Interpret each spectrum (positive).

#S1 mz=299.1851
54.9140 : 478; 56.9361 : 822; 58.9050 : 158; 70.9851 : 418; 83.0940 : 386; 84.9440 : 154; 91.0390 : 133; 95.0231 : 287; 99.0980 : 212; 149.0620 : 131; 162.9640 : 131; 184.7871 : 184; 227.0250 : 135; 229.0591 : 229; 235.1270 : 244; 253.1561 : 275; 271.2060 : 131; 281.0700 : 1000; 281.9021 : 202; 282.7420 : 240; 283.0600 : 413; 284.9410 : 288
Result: Unassigned. RT 136 s.

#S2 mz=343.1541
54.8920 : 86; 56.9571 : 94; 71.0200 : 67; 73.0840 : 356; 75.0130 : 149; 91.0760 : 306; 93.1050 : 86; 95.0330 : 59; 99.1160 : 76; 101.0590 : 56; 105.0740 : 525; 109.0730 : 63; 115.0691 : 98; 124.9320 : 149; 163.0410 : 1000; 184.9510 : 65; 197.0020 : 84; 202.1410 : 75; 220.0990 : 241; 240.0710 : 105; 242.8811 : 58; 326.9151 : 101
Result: Ion formula probably C20H23O5+. Much of the strong signal is not assigned to this ion. RT 136 s.

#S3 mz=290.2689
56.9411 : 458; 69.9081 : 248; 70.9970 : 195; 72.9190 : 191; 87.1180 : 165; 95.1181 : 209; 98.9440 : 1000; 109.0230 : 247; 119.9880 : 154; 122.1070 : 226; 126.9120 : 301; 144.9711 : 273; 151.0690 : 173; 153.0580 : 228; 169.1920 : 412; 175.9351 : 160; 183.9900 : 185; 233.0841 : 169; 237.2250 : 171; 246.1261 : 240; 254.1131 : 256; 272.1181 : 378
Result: Ion formula probably C16H36NO3+. Much of the strong signal is not assigned to this ion. RT 137 s.

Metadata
Organism: Homo sapiens
MS platform: Orbitrap Eclipse
Preparation in this study: NIST SRM 1950 plasma lipid extract, capillary nanoLC, nanoelectrospray, Orbitrap Eclipse; data-dependent MS/MS acquired in Orbitrap or linear ion trap.
Material: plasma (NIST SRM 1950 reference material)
Method: MS/MS in quadrupole linear ion trap
Project: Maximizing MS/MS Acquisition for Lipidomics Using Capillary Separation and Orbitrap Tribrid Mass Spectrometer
Tags: lipidomics, nanoLC, tribrid instrument
Repository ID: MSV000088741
